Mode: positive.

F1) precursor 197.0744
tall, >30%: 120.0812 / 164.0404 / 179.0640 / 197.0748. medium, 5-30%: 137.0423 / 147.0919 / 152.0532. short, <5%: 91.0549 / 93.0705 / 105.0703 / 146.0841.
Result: Neutral losses: H2O to 179.0640. Candidate ion formulas, none certain: C9H13N2OS+ (94% of fragment height). The first would be C9H12N2OS as [M+H]+. If C9H13N2OS+: assigned ions: 179.0640 C9H11N2S+, 152.0532 C8H10NS+, 147.0919 C9H11N2+, 137.0423 C8H9S+, 120.0812 C8H10N+, 105.0703 C8H9+, 93.0705 C7H9+, 91.0549 C7H7+. Retention time: 2.2 min.

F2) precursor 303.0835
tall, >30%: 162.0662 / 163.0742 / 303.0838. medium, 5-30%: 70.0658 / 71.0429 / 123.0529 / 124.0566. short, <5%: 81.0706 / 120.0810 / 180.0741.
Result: Neutral losses: C2H8NO4P to 162.0662. Small ions: 81.0706 C6H9+, 70.0658 C4H8N+. Retention time: 2.2 min.

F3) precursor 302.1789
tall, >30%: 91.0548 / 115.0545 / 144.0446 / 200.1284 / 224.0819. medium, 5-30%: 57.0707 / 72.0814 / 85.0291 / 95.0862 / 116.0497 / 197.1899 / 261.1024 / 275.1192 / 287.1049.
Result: Small ions: 95.0862 C7H11+, 91.0548 C7H7+, 85.0291 C4H5O2+, 72.0814 C4H10N+, 57.0707 C4H9+. Candidate ion formulas, none certain: C15H28NO3S+ (69% of fragment height). Retention time: 2.6 min.

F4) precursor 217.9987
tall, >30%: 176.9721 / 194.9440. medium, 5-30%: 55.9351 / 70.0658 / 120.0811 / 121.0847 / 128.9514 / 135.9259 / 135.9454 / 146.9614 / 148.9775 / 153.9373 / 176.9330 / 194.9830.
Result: Likely inorganic or metal-containing ion. Retention time: 2.3 min.

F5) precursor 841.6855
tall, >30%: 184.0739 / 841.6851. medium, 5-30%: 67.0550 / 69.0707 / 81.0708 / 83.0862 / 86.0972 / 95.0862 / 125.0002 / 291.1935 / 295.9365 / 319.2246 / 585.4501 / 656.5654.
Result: Small ions: 95.0862 C7H11+, 86.0972 C5H12N+, 83.0862 C6H11+, 81.0708 C6H9+, 69.0707 C5H9+, 67.0550 C5H7+. Retention time: 4.9 min.

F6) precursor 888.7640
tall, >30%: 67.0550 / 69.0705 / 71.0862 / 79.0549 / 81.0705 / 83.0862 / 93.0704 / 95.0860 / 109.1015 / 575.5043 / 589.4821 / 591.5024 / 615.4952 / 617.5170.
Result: Ion formula C55H102NO7+; adduct and structure open. Class: Glycerolipids. Retention time: 5.2 min.
Peak formulas, by exact mass: 617.5170 C39H69O5+; 591.5024 C37H67O5+; 575.5043 C37H67O4+; 109.1015 C8H13+; 95.0860 C7H11+; 93.0704 C7H9+; 83.0862 C6H11+; 81.0705 C6H9+; 79.0549 C6H7+; 71.0862 C5H11+; 69.0705 C5H9+; 67.0550 C5H7+

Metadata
Organism or sample type: Mus musculus
Acquired on: Q Exactive Plus
Study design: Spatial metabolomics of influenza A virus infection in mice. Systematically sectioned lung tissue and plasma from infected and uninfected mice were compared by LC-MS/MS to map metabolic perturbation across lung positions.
This injection: health: healthy; extract: methanol-water then dichloromethane-methanol; method: C8 reverse phase, positive polarity, ddMS2, Q Exactive Plus; latitude and longitude as deposited: 35.19 N, 97.44 W; material: lung tissue; treatment: uninfected control
Title: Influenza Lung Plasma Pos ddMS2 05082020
